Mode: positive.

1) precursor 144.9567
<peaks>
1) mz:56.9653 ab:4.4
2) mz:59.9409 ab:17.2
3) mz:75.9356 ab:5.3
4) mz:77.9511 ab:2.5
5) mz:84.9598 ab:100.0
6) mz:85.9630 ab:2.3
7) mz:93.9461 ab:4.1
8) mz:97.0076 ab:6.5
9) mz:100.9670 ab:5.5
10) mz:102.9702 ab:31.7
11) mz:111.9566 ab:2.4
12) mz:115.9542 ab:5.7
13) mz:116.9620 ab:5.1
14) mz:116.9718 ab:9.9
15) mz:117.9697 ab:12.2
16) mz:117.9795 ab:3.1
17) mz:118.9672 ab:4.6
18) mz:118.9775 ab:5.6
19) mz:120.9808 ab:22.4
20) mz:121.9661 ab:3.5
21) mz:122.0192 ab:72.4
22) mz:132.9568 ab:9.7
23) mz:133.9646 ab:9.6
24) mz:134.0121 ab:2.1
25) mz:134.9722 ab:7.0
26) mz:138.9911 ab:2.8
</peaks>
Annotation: Likely inorganic or metal-containing ion. tR 0.3 min.

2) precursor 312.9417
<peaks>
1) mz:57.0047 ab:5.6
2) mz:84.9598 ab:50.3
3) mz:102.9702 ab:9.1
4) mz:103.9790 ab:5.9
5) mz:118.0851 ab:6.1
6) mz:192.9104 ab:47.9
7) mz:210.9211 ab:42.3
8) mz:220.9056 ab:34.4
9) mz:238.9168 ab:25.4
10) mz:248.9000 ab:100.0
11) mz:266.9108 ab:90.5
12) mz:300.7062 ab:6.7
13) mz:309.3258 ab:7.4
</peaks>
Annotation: Likely inorganic or metal-containing ion. tR 6.9 min.

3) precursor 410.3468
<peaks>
1) mz:57.0704 ab:28.0 <C4H9+>
2) mz:71.0859 ab:15.4 <C5H11+>
3) mz:82.9448 ab:3.6
4) mz:85.1013 ab:17.9 <C6H13+>
5) mz:89.0597 ab:100.0
6) mz:90.9768 ab:4.3
7) mz:133.0859 ab:38.5
8) mz:133.9520 ab:3.5
9) mz:168.9386 ab:4.2
10) mz:177.1127 ab:5.5
11) mz:194.8244 ab:4.2
12) mz:211.8116 ab:3.8
13) mz:239.1507 ab:6.5
14) mz:393.3202 ab:21.5 <C21H45O6+ (NH3 lost)>
</peaks>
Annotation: [M+NH4]+ of C21H44O6; a weak lead is 2-[2-[2-[2-(2-undecoxyethoxy)ethoxy]ethoxy]ethoxy]ethanol, CCCCCCCCCCCOCCOCCOCCOCCOCCO or something close to it. Likely class: Organooxygen compounds. tR 6.6 min.
Candidates for C21H44O6 [M+NH4]+, with the chance of each: 2-[2-[2-[2-(2-undecoxyethoxy)ethoxy]ethoxy]ethoxy]ethanol, CCCCCCCCCCCOCCOCCOCCOCCOCCO (57%); CC(C)CCCCCCCCOCCOCCOCCOCCOCCO (6%); CCCCCCCC(C)CCOCCOCCOCCOCCOCCO (5%); CCC(C)CCCCCCCOCCOCCOCCOCCOCCO (5%); none of these (27%)

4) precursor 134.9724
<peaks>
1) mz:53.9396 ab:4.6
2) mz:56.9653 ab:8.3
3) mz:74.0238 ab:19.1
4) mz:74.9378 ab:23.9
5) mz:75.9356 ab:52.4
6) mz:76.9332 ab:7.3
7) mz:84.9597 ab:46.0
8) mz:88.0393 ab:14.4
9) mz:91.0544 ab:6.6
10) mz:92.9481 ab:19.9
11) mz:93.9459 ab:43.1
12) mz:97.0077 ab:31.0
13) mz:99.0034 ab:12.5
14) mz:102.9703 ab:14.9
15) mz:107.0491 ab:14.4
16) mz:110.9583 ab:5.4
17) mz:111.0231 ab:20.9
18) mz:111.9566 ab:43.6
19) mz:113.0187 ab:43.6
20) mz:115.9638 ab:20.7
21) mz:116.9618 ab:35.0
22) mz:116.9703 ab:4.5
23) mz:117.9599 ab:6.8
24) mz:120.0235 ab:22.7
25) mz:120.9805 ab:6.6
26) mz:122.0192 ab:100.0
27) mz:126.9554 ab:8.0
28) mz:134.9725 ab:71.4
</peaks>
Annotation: Likely inorganic or metal-containing ion. tR 0.3 min.

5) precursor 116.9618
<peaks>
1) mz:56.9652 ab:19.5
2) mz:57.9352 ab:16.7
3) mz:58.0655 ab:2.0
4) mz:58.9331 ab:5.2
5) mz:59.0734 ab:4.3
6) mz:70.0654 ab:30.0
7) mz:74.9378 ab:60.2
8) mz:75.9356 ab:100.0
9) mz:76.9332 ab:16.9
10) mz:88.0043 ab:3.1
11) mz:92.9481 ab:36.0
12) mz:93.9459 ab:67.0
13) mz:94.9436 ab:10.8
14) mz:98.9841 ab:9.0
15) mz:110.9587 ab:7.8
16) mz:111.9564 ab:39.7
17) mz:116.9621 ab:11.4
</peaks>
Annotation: Likely inorganic or metal-containing ion. tR 0.2 min.

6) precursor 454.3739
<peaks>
1) mz:57.0704 ab:22.3 <C4H9+>
2) mz:71.0858 ab:17.0 <C5H11+>
3) mz:85.1013 ab:18.1 <C6H13+>
4) mz:89.0597 ab:100.0 <C4H9O2+>
5) mz:90.0360 ab:3.5
6) mz:133.0861 ab:46.1 <C6H13O3+>
7) mz:177.1121 ab:18.3 <C8H17O4+>
8) mz:437.3464 ab:17.6 <C23H49O7+ (NH3 lost)>
</peaks>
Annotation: [M+NH4]+ of C23H48O7; a weak lead is CCCCCCCCCCCOCCOCCOCCOCCOCCOCCO or something close to it. Likely class: Organooxygen compounds. tR 6.6 min.
Candidates for C23H48O7 [M+NH4]+, with the chance of each: CCCCCCCCCCCOCCOCCOCCOCCOCCOCCO (67%); none of these (33%)

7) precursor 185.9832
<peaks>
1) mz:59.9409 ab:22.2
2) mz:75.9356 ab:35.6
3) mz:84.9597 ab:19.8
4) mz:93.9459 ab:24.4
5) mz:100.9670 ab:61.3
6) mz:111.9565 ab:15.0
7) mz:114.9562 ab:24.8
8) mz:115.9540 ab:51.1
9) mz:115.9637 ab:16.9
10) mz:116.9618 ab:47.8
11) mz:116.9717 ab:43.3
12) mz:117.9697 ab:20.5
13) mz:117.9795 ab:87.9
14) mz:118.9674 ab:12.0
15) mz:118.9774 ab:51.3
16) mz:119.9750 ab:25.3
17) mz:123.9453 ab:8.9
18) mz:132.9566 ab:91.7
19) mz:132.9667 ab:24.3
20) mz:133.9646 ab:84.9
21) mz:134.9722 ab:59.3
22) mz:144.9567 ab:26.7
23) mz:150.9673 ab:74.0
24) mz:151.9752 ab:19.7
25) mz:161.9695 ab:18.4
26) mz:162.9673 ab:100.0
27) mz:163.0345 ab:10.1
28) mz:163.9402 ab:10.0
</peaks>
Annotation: Likely inorganic or metal-containing ion. tR 0.2 min.

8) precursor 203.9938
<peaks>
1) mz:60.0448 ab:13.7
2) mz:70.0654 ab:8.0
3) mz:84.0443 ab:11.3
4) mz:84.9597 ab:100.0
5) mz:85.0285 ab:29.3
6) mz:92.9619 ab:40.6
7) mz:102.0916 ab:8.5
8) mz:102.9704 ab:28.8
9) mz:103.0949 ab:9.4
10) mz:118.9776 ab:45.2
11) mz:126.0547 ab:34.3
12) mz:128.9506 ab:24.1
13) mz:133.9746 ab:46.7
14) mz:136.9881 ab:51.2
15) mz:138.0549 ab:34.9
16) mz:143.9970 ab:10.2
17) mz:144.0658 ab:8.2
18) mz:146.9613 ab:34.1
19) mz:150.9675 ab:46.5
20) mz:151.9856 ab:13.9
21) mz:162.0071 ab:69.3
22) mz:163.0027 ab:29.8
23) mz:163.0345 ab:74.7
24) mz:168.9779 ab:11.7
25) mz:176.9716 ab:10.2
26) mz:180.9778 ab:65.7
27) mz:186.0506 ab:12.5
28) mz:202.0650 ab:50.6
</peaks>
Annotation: No confident formula. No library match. tR 0.3 min.

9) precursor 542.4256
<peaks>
1) mz:57.0704 ab:19.6 <C4H9+>
2) mz:64.0395 ab:3.8
3) mz:71.0858 ab:17.3 <C5H11+>
4) mz:85.1012 ab:17.5 <C6H13+>
5) mz:89.0597 ab:100.0 <C4H9O2+>
6) mz:122.8561 ab:3.9
7) mz:133.0858 ab:38.0 <C6H13O3+>
8) mz:177.1124 ab:16.9 <C8H17O4+>
9) mz:239.8588 ab:4.7
10) mz:243.2323 ab:4.4 <C15H31O2+>
11) mz:287.2580 ab:4.8 <C17H35O3+>
12) mz:359.3962 ab:4.4
13) mz:372.7861 ab:4.0
14) mz:537.5446 ab:4.4
</peaks>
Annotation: [M+NH4]+ of C27H56O9; a weak lead is CCCCCCCCCCCOCCOCCOCCOCCOCCOCCOCCOCCO or something close to it. Likely class: Organooxygen compounds. tR 6.6 min.
Candidates for C27H56O9 [M+NH4]+, with the chance of each: CCCCCCCCCCCOCCOCCOCCOCCOCCOCCOCCOCCO (59%); none of these (41%)

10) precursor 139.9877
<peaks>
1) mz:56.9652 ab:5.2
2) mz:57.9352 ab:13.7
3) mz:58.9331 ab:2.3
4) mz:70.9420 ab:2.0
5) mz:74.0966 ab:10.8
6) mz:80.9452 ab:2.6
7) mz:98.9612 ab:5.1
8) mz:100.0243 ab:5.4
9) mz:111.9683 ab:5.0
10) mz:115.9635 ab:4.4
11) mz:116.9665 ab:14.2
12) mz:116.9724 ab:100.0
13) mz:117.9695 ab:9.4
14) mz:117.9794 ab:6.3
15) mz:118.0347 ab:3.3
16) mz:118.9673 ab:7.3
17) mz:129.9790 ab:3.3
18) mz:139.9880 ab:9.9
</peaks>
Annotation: Likely inorganic or metal-containing ion. tR 0.2 min.

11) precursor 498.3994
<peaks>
1) mz:57.0703 ab:19.7 <C4H9+>
2) mz:71.0859 ab:15.2 <C5H11+>
3) mz:85.1014 ab:8.2 <C6H13+>
4) mz:87.0442 ab:4.7 <C4H7O2+>
5) mz:89.0597 ab:100.0 <C4H9O2+>
6) mz:97.0358 ab:3.5
7) mz:124.8596 ab:3.1
8) mz:133.0858 ab:40.2 <C6H13O3+>
9) mz:177.1124 ab:14.0 <C8H17O4+>
10) mz:327.1986 ab:5.3
11) mz:393.3210 ab:3.6
12) mz:481.3739 ab:7.9 <C25H53O8+ (NH3 lost)>
</peaks>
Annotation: [M+NH4]+ of C25H52O8; a weak lead is CCCCCCCCCCCOCCOCCOCCOCCOCCOCCOCCO or something close to it. Likely class: Organooxygen compounds. tR 6.6 min.
Candidates for C25H52O8 [M+NH4]+, with the chance of each: CCCCCCCCCCCOCCOCCOCCOCCOCCOCCOCCO (70%); none of these (30%)

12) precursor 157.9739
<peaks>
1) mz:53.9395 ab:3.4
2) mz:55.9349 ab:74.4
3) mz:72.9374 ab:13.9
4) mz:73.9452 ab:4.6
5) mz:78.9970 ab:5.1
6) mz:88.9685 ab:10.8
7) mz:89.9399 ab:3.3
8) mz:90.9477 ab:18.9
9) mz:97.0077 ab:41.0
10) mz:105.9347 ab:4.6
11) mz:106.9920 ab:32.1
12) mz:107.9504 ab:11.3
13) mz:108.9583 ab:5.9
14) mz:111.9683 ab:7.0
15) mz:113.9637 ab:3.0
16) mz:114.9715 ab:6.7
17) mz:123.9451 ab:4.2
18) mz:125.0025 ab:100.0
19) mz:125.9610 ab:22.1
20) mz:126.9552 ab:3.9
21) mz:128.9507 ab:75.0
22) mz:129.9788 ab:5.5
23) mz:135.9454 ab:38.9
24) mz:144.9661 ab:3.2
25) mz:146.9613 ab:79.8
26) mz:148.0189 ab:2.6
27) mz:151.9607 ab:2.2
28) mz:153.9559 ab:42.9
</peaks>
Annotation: Likely inorganic or metal-containing ion. tR 0.9 min.

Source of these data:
Source: Rattus norvegicus
Instrument: maXis
Study design: Fecal metabolomics of male F344 rats fed a control diet or a prebiotic Test diet, sampled at postnatal days 70 and 91. Some rats were exposed to inescapable tail shock stress before the second sampling. The study asks whether diet and stress change the fecal metabolome.
Method: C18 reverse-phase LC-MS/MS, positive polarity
Material: feces
Data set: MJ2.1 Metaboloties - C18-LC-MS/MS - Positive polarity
